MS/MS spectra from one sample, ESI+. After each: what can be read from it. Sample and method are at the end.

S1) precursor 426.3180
productMz=107.085, intensity=8, label=C8H11+ | productMz=119.084, intensity=8, label=C9H11+ | productMz=121.103, intensity=8 | productMz=133.098, intensity=11
productMz=135.115, intensity=9, label=C10H15+ | productMz=145.102, intensity=11, label=C11H13+ | productMz=147.118, intensity=13, label=C11H15+ | productMz=159.115, intensity=31, label=C12H15+
productMz=161.130, intensity=14 | productMz=171.114, intensity=9, label=C13H15+ | productMz=173.132, intensity=16, label=C13H17+ | productMz=175.149, intensity=8, label=C13H19+
productMz=185.131, intensity=8, label=C14H17+ | productMz=187.145, intensity=9, label=C14H19+ | productMz=189.124, intensity=7, label=C13H17O+ | productMz=195.138, intensity=9, label=C12H19O2+
productMz=197.131, intensity=10, label=C15H17+ | productMz=199.147, intensity=8, label=C15H19+ | productMz=211.148, intensity=8, label=C16H19+ | productMz=213.162, intensity=15, label=C16H21+
productMz=215.176, intensity=9 | productMz=247.167, intensity=13 | productMz=255.208, intensity=14 | productMz=337.247, intensity=13
productMz=355.260, intensity=100, label=C24H35O2+ (loss of H9NO3) | productMz=356.264, intensity=35 | productMz=373.270, intensity=22, label=C24H37O3+ (loss of 2 H2O + NH3) | productMz=374.274, intensity=7
What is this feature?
Tentatively cholic acid, CC(CCC(=O)O)C1CCC2C3C(O)CC4CC(O)CCC4(C)C3CC(O)C12C or a related isomer (C24H40O5, [M+NH4]+). Likely class: Steroids and steroid derivatives. It comes off at 300 s.
Ranked candidates for C24H40O5 [M+NH4]+: Muricholic acid, CC(CCC(=O)O)C1CCC2C3C(O)C(O)C4CC(O)CCC4(C)C3CCC12C 28%; cholic acid, CC(CCC(=O)O)C1CCC2C3C(O)CC4CC(O)CCC4(C)C3CC(O)C12C 7%; 1beta,3alpha,7alpha-Trihydroxy-5beta-cholan-24-oic Acid, CC(CCC(=O)O)C1CCC2C3C(O)CC4CC(O)CC(O)C4(C)C3CCC12C 7%; avicholic acid, CC(CCC(=O)O)C1C(O)CC2C3C(O)CC4CC(O)CCC4(C)C3CCC21C 4%; other 54%

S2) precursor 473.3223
productMz=105.070, intensity=17, label=C8H9+ | productMz=119.084, intensity=24, label=C9H11+ | productMz=121.101, intensity=18, label=C9H13+ | productMz=133.099, intensity=24
productMz=135.079, intensity=15, label=C9H11O+ | productMz=135.115, intensity=14, label=C10H15+ | productMz=145.101, intensity=12, label=C11H13+ | productMz=147.114, intensity=26, label=C11H15+
productMz=149.132, intensity=13, label=C11H17+ | productMz=159.115, intensity=22, label=C12H15+ | productMz=161.130, intensity=31 | productMz=163.145, intensity=16
productMz=171.115, intensity=13, label=C13H15+ | productMz=173.132, intensity=25, label=C13H17+ | productMz=175.145, intensity=19 | productMz=177.163, intensity=12, label=C13H21+
productMz=185.130, intensity=13, label=C14H17+ | productMz=187.145, intensity=33, label=C14H19+ | productMz=189.125, intensity=19, label=C13H17O+ | productMz=189.162, intensity=11, label=C14H21+
productMz=191.139, intensity=14 | productMz=199.148, intensity=12, label=C15H19+ | productMz=201.163, intensity=17, label=C15H21+ | productMz=205.157, intensity=12, label=C14H21O+
productMz=207.137, intensity=22, label=C13H19O2+ | productMz=437.301, intensity=19, label=C29H41O3+ (loss of 2 H2O) | productMz=455.309, intensity=15, label=C29H43O4+ (loss of H2O) | productMz=473.320, intensity=100, label=C29H45O5+ (precursor)
What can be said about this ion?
Ion C29H45O5+, likely [M+H]+ of C29H44O5; structure open. It comes off at 301 s.

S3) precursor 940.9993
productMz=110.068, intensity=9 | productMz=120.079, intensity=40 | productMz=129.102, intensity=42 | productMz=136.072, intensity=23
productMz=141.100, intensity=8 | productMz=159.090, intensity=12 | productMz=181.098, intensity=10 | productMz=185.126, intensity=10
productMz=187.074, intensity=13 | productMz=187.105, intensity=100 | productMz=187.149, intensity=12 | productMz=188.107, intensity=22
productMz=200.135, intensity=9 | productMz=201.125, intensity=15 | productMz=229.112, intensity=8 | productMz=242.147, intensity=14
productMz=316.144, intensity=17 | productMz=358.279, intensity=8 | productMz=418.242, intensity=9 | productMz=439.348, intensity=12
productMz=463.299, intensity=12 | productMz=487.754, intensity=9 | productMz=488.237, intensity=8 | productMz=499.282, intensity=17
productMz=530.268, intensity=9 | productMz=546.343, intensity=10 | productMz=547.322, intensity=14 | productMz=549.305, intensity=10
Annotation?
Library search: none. No confident formula. It comes off at 357 s.

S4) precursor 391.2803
productMz=93.069, intensity=18, label=C7H9+ | productMz=95.086, intensity=20, label=C7H11+ | productMz=105.068, intensity=20, label=C8H9+ | productMz=107.085, intensity=23, label=C8H11+
productMz=119.084, intensity=20, label=C9H11+ | productMz=121.100, intensity=11, label=C9H13+ | productMz=131.084, intensity=16, label=C10H11+ | productMz=135.115, intensity=32, label=C10H15+
productMz=145.100, intensity=33, label=C11H13+ | productMz=147.114, intensity=28 | productMz=157.100, intensity=18, label=C12H13+ | productMz=159.114, intensity=59, label=C12H15+
productMz=161.131, intensity=29, label=C12H17+ | productMz=173.130, intensity=36 | productMz=175.143, intensity=11 | productMz=177.126, intensity=11, label=C12H17O+
productMz=185.131, intensity=16, label=C14H17+ | productMz=187.145, intensity=12, label=C14H19+ | productMz=199.146, intensity=35, label=C15H19+ | productMz=201.162, intensity=19, label=C15H21+
productMz=213.161, intensity=30, label=C16H21+ | productMz=215.177, intensity=28, label=C16H23+ | productMz=227.177, intensity=16, label=C17H23+ | productMz=337.247, intensity=26
productMz=355.259, intensity=100, label=C24H35O2+ (loss of 2 H2O) | productMz=356.264, intensity=18 | productMz=371.252, intensity=12 | productMz=373.270, intensity=23, label=C24H37O3+ (loss of H2O)
What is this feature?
Ion C24H39O4+, likely [M+H]+ of C24H38O4; structure open. Likely class: Steroids and steroid derivatives. It comes off at 330 s.
Ranked candidates: CC(CCC(=O)O)C1CCC2C3CC(=O)C4CC(O)CCC4(C)C3CCC12C as [M+H]+ 16%; 3beta,7beta-Dihydroxychol-5-en-24-oic Acid, CC(CCC(=O)O)C1CCC2C3C(O)C=C4CC(O)CCC4(C)C3CCC12C as [M+H]+ 6%; Muricholic acid, CC(CCC(=O)O)C1CCC2C3C(O)C(O)C4CC(O)CCC4(C)C3CCC12C as [M+H-H2O]+ 4%; 12alpha-hydroxy-3-oxo-5beta-cholan-24-oate, CC(CCC(=O)O)C1CCC2C3CCC4CC(=O)CCC4(C)C3CC(O)C12C as [M+H]+ 4%; other 70%

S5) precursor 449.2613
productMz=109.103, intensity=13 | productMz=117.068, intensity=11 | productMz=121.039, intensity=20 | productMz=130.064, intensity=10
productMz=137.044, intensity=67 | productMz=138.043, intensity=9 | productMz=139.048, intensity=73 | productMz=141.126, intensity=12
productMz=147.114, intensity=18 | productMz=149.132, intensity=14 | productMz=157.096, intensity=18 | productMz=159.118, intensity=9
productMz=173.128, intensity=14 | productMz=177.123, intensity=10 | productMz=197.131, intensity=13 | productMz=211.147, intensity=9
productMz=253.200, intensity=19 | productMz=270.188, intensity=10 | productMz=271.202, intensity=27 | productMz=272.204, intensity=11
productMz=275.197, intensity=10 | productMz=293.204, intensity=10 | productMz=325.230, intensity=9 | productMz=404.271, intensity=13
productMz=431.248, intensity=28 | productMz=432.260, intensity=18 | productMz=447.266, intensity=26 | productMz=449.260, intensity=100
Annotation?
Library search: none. Formula candidates: C24H37N2O6+ 0.73. Top candidate: [M+H]+ of C24H36N2O6. If C24H37N2O6+: assigned ions: 431.248 C24H35N2O5+, 293.204 C13H29N2O5+, 211.147 C16H19+, 197.131 C15H17+, 177.123 C7H17N2O3+, 173.128 C8H17N2O2+, 157.096 C7H13N2O2+, 149.132 C11H17+, 147.114 C6H15N2O2+, 141.126 C9H17O+, 139.048 C6H7N2O2+, 137.044 C4H9O5+, 130.064 C9H8N+, 121.039 C6H5N2O+, 117.068 C9H9+. Neutral losses: H2O to 431.248. It comes off at 302 s.

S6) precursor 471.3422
productMz=105.067, intensity=27 | productMz=107.084, intensity=39, label=C8H11+ | productMz=109.101, intensity=40, label=C8H13+ | productMz=119.084, intensity=42, label=C9H11+
productMz=121.098, intensity=35 | productMz=131.084, intensity=25, label=C10H11+ | productMz=133.099, intensity=51, label=C10H13+ | productMz=135.116, intensity=24, label=C10H15+
productMz=145.100, intensity=71, label=C11H13+ | productMz=147.115, intensity=35, label=C11H15+ | productMz=149.094, intensity=30, label=C10H13O+ | productMz=149.130, intensity=42
productMz=159.116, intensity=66, label=C12H15+ | productMz=161.131, intensity=68, label=C12H17+ | productMz=171.114, intensity=68, label=C13H15+ | productMz=173.130, intensity=89, label=C13H17+
productMz=175.145, intensity=100 | productMz=185.130, intensity=50, label=C14H17+ | productMz=187.146, intensity=92, label=C14H19+ | productMz=189.161, intensity=42, label=C14H21+
productMz=193.156, intensity=43, label=C13H21O+ | productMz=199.147, intensity=49, label=C15H19+ | productMz=201.160, intensity=37 | productMz=213.161, intensity=24, label=C16H21+
productMz=217.156, intensity=36, label=C15H21O+ | productMz=231.136, intensity=34, label=C15H19O2+ | productMz=233.152, intensity=43, label=C15H21O2+ | productMz=435.319, intensity=33, label=C30H43O2+ (loss of 2 H2O)
Which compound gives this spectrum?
Ion C30H47O4+, likely [M+H]+ of C30H46O4; structure open. It comes off at 340 s.

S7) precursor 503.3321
productMz=119.083, intensity=42 | productMz=121.099, intensity=56, label=C9H13+ | productMz=133.101, intensity=34, label=C10H13+ | productMz=135.117, intensity=41, label=C10H15+
productMz=145.100, intensity=77, label=C11H13+ | productMz=147.116, intensity=57, label=C11H15+ | productMz=157.098, intensity=41 | productMz=159.113, intensity=56
productMz=161.132, intensity=32, label=C12H17+ | productMz=171.116, intensity=38, label=C13H15+ | productMz=173.131, intensity=84, label=C13H17+ | productMz=175.146, intensity=95, label=C13H19+
productMz=185.129, intensity=40 | productMz=187.146, intensity=100, label=C14H19+ | productMz=193.155, intensity=33 | productMz=197.129, intensity=40
productMz=199.146, intensity=39, label=C15H19+ | productMz=201.125, intensity=48, label=C14H17O+ | productMz=201.162, intensity=47, label=C15H21+ | productMz=211.147, intensity=51, label=C16H19+
productMz=215.141, intensity=33, label=C15H19O+ | productMz=217.153, intensity=34 | productMz=219.135, intensity=35, label=C14H19O2+ | productMz=221.153, intensity=48, label=C14H21O2+
productMz=229.155, intensity=43, label=C16H21O+ | productMz=439.313, intensity=39 | productMz=449.303, intensity=38, label=C30H41O3+ (loss of 3 H2O) | productMz=467.311, intensity=32, label=C30H43O4+ (loss of 2 H2O)
Which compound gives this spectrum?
Tentatively ilexgeninA, CC1CCC2(C(=O)O)CCC3(C)C(=CCC4C5(C)CCC(O)C(C)(C(=O)O)C5CCC43C)C2C1(C)O or a related isomer (C30H46O6, [M+H]+). Likely class: Prenol lipids. It comes off at 298 s.

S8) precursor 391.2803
productMz=107.085, intensity=8, label=C8H11+ | productMz=119.084, intensity=7, label=C9H11+ | productMz=121.100, intensity=7, label=C9H13+ | productMz=131.084, intensity=6, label=C10H11+
productMz=133.100, intensity=9, label=C10H13+ | productMz=145.099, intensity=46, label=C11H13+ | productMz=147.114, intensity=16 | productMz=149.130, intensity=20, label=C11H17+
productMz=159.115, intensity=17, label=C12H15+ | productMz=161.131, intensity=11, label=C12H17+ | productMz=171.115, intensity=6, label=C13H15+ | productMz=173.130, intensity=8, label=C13H17+
productMz=185.130, intensity=9, label=C14H17+ | productMz=187.146, intensity=10, label=C14H19+ | productMz=199.145, intensity=29, label=C15H19+ | productMz=201.161, intensity=20, label=C15H21+
productMz=213.160, intensity=20, label=C16H21+ | productMz=215.177, intensity=24, label=C16H23+ | productMz=227.140, intensity=8 | productMz=227.177, intensity=15, label=C17H23+
productMz=245.150, intensity=7, label=C16H21O2+ | productMz=309.254, intensity=100, label=C23H33+ (loss of CH6O4) | productMz=310.257, intensity=22 | productMz=319.237, intensity=10, label=C24H31+ (loss of H8O4)
productMz=337.249, intensity=21, label=C24H33O+ (loss of 3 H2O) | productMz=355.259, intensity=47, label=C24H35O2+ (loss of 2 H2O) | productMz=356.263, intensity=11 | productMz=373.269, intensity=7, label=C24H37O3+ (loss of H2O)
Which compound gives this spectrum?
Tentatively 12-Ketolithocholic acid, CC(CCC(=O)O)C1CCC2C3CCC4CC(O)CCC4(C)C3CC(=O)C12C (C24H38O4, [M+H]+). Likely class: Steroids and steroid derivatives. It comes off at 338 s.
Ranked candidates for C24H38O4 [M+H]+: 12-Ketolithocholic acid, CC(CCC(=O)O)C1CCC2C3CCC4CC(O)CCC4(C)C3CC(=O)C12C 56%; CC(CC(O)C(=O)O)C1CCC2C3CCC4CCCCC4(C)C3CC(=O)C12C 5%; 7beta-Hydroxy-12-oxo-5beta-cholan-24-oic Acid, CC(CCC(=O)O)C1CCC2C3C(O)CC4CCCCC4(C)C3CC(=O)C12C 4%; other 35%

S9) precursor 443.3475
productMz=95.086, intensity=33, label=C7H11+ | productMz=105.068, intensity=56, label=C8H9+ | productMz=109.100, intensity=49, label=C8H13+ | productMz=119.084, intensity=77, label=C9H11+
productMz=121.100, intensity=42, label=C9H13+ | productMz=133.101, intensity=59, label=C10H13+ | productMz=143.083, intensity=34, label=C11H11+ | productMz=145.101, intensity=39, label=C11H13+
productMz=147.115, intensity=71, label=C11H15+ | productMz=149.129, intensity=81 | productMz=161.099, intensity=37 | productMz=161.128, intensity=85
productMz=171.112, intensity=48 | productMz=175.146, intensity=44, label=C13H19+ | productMz=187.147, intensity=100, label=C14H19+ | productMz=188.145, intensity=34
productMz=189.163, intensity=73, label=C14H21+ | productMz=197.139, intensity=33 | productMz=199.148, intensity=35, label=C15H19+ | productMz=201.161, intensity=53, label=C15H21+
productMz=213.163, intensity=40, label=C16H21+ | productMz=214.166, intensity=34 | productMz=215.178, intensity=34, label=C16H23+ | productMz=217.155, intensity=43
productMz=255.205, intensity=35 | productMz=271.200, intensity=33 | productMz=407.335, intensity=51 | productMz=423.330, intensity=40
Which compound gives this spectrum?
Ion formula C29H47O3+; adduct and structure open. This scan alone may not settle the call. It comes off at 308 s.

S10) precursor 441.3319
productMz=107.085, intensity=65, label=C8H11+ | productMz=109.100, intensity=36, label=C8H13+ | productMz=119.084, intensity=75, label=C9H11+ | productMz=121.100, intensity=84, label=C9H13+
productMz=133.100, intensity=81, label=C10H13+ | productMz=135.116, intensity=54, label=C10H15+ | productMz=145.098, intensity=69 | productMz=147.115, intensity=77, label=C11H15+
productMz=149.130, intensity=53 | productMz=159.115, intensity=74, label=C12H15+ | productMz=161.131, intensity=100, label=C12H17+ | productMz=163.146, intensity=30, label=C12H19+
productMz=171.114, intensity=32, label=C13H15+ | productMz=173.131, intensity=88, label=C13H17+ | productMz=175.146, intensity=69, label=C13H19+ | productMz=177.125, intensity=39, label=C12H17O+
productMz=177.162, intensity=62, label=C13H21+ | productMz=187.146, intensity=74, label=C14H19+ | productMz=189.160, intensity=46 | productMz=191.140, intensity=47, label=C13H19O+
productMz=199.145, intensity=41, label=C15H19+ | productMz=201.161, intensity=55, label=C15H21+ | productMz=203.140, intensity=34, label=C14H19O+ | productMz=203.176, intensity=33, label=C15H23+
productMz=205.158, intensity=30, label=C14H21O+ | productMz=215.177, intensity=52, label=C16H23+ | productMz=231.172, intensity=44, label=C16H23O+ | productMz=423.321, intensity=50, label=C29H43O2+ (loss of H2O)
What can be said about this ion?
Ion formula C29H45O3+; adduct and structure open. This scan alone may not settle the call. It comes off at 327 s.

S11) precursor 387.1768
productMz=77.039, intensity=3 | productMz=79.055, intensity=1 | productMz=91.054, intensity=2 | productMz=93.067, intensity=11
productMz=99.042, intensity=1 | productMz=103.053, intensity=8, label=C8H7+ | productMz=104.056, intensity=2 | productMz=105.069, intensity=100, label=C8H9+
productMz=106.073, intensity=9 | productMz=106.094, intensity=1 | productMz=119.048, intensity=3 | productMz=119.088, intensity=1
productMz=121.062, intensity=11, label=C8H9O+ | productMz=122.066, intensity=2 | productMz=129.054, intensity=1 | productMz=131.087, intensity=2
productMz=133.102, intensity=1 | productMz=135.115, intensity=2 | productMz=159.120, intensity=2 | productMz=183.114, intensity=1
productMz=197.125, intensity=2 | productMz=202.097, intensity=2 | productMz=229.106, intensity=5, label=C11H17O5+ | productMz=230.112, intensity=4
productMz=231.118, intensity=3 | productMz=254.162, intensity=1 | productMz=335.224, intensity=2 | productMz=368.256, intensity=2
What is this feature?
Ion C22H27O6+, likely [M+H]+ of C22H26O6; structure open. It comes off at 317 s.
Ranked candidates for C22H26O6 [M+H]+: Cc1ccc(C2OC3COC(c4ccc(C)cc4)OC3C(C(O)CO)O2)cc1 51%; Cc1ccc(C2OCC(C3OC(c4ccc(C)cc4)OC3C(O)CO)O2)cc1 5%; Cc1ccc(C2OCC(C(O)C(O)C3COC(c4ccc(C)cc4)O3)O2)cc1 4%; other 40%

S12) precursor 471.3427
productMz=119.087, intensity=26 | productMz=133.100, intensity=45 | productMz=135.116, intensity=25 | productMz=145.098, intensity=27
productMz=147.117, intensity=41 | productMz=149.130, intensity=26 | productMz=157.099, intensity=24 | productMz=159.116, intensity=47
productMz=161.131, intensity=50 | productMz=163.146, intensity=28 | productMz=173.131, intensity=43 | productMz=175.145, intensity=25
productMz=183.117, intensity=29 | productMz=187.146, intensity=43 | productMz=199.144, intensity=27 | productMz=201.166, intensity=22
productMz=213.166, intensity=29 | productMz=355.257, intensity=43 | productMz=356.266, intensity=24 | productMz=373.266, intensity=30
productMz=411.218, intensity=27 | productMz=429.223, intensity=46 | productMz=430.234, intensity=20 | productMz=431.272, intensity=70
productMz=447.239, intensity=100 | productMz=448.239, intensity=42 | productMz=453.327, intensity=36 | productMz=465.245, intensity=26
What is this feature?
Ion formula C30H47O4+; adduct and structure open. This scan alone may not settle the call. Some main peaks are unassigned, so the spectrum may be mixed. It comes off at 298 s.

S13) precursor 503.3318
productMz=119.085, intensity=24, label=C9H11+ | productMz=133.098, intensity=21 | productMz=135.115, intensity=22, label=C10H15+ | productMz=145.100, intensity=17, label=C11H13+
productMz=147.114, intensity=35, label=C11H15+ | productMz=159.114, intensity=54, label=C12H15+ | productMz=161.128, intensity=20 | productMz=163.074, intensity=24, label=C10H11O2+
productMz=163.147, intensity=17, label=C12H19+ | productMz=173.131, intensity=28, label=C13H17+ | productMz=175.145, intensity=65, label=C13H19+ | productMz=185.129, intensity=36
productMz=187.146, intensity=79, label=C14H19+ | productMz=189.162, intensity=42, label=C14H21+ | productMz=199.147, intensity=17, label=C15H19+ | productMz=201.160, intensity=100
productMz=202.164, intensity=29 | productMz=205.156, intensity=20, label=C14H21O+ | productMz=227.176, intensity=16, label=C17H23+ | productMz=229.156, intensity=16, label=C16H21O+
productMz=229.193, intensity=20, label=C17H25+ | productMz=231.138, intensity=33, label=C15H19O2+ | productMz=233.149, intensity=31 | productMz=421.305, intensity=49, label=C29H41O2+ (loss of CH6O4)
productMz=437.299, intensity=20, label=C29H41O3+ (loss of CH6O3) | productMz=439.319, intensity=47, label=C29H43O3+ (loss of CH2O2 + H2O) | productMz=467.313, intensity=16, label=C30H43O4+ (loss of 2 H2O) | productMz=483.297, intensity=22
Identity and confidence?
Ion formula C30H47O6+; adduct and structure open. Likely class: Prenol lipids. It comes off at 337 s.

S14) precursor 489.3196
productMz=107.086, intensity=19, label=C8H11+ | productMz=109.100, intensity=19, label=C8H13+ | productMz=119.083, intensity=26, label=C9H11+ | productMz=121.100, intensity=38, label=C9H13+
productMz=133.099, intensity=25 | productMz=135.115, intensity=29, label=C10H15+ | productMz=145.099, intensity=20, label=C11H13+ | productMz=147.115, intensity=27, label=C11H15+
productMz=149.131, intensity=18, label=C11H17+ | productMz=159.115, intensity=40, label=C12H15+ | productMz=161.130, intensity=49 | productMz=171.114, intensity=20
productMz=173.130, intensity=46, label=C13H17+ | productMz=175.148, intensity=36, label=C13H19+ | productMz=177.163, intensity=20, label=C13H21+ | productMz=185.130, intensity=18, label=C14H17+
productMz=187.147, intensity=96, label=C14H19+ | productMz=189.161, intensity=100, label=C14H21+ | productMz=190.166, intensity=26 | productMz=191.142, intensity=19, label=C13H19O+
productMz=199.147, intensity=31, label=C15H19+ | productMz=201.162, intensity=61, label=C15H21+ | productMz=203.177, intensity=76, label=C15H23+ | productMz=213.159, intensity=19
productMz=251.197, intensity=19, label=C16H27O2+ | productMz=407.326, intensity=23 | productMz=425.336, intensity=90 | productMz=426.337, intensity=27
What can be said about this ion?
Tentative composition C29H45O6+. It comes off at 310 s.

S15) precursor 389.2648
productMz=105.070, intensity=82, label=C8H9+ | productMz=107.086, intensity=26, label=C8H11+ | productMz=119.085, intensity=53, label=C9H11+ | productMz=133.099, intensity=48, label=C10H13+
productMz=135.115, intensity=55, label=C10H15+ | productMz=143.080, intensity=24 | productMz=145.100, intensity=77, label=C11H13+ | productMz=147.115, intensity=46, label=C11H15+
productMz=149.133, intensity=25, label=C11H17+ | productMz=159.115, intensity=74, label=C12H15+ | productMz=161.130, intensity=38 | productMz=169.100, intensity=25, label=C13H13+
productMz=171.113, intensity=44 | productMz=173.096, intensity=24, label=C12H13O+ | productMz=173.133, intensity=74, label=C13H17+ | productMz=177.126, intensity=32, label=C12H17O+
productMz=185.132, intensity=28, label=C14H17+ | productMz=187.145, intensity=25 | productMz=197.129, intensity=24 | productMz=199.143, intensity=32
productMz=211.146, intensity=31, label=C16H19+ | productMz=213.168, intensity=28 | productMz=233.150, intensity=29, label=C15H21O2+ | productMz=335.236, intensity=32, label=C24H31O+ (loss of 3 H2O)
productMz=352.317, intensity=100 | productMz=353.246, intensity=47, label=C24H33O2+ (loss of 2 H2O) | productMz=355.257, intensity=40 | productMz=369.348, intensity=50
What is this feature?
Ion formula C24H37O4+; adduct and structure open. Likely class: Steroids and steroid derivatives. It comes off at 327 s.

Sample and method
Source: Mus musculus
Instrument: impact
Health: healthy
Method: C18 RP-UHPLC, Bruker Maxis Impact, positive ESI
Extract: methanol-water (1:1)
Material: caecum tissue
Project: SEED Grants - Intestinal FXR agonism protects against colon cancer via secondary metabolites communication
Tags: SEED Grants, Mouse, GNPS, Metabolomics
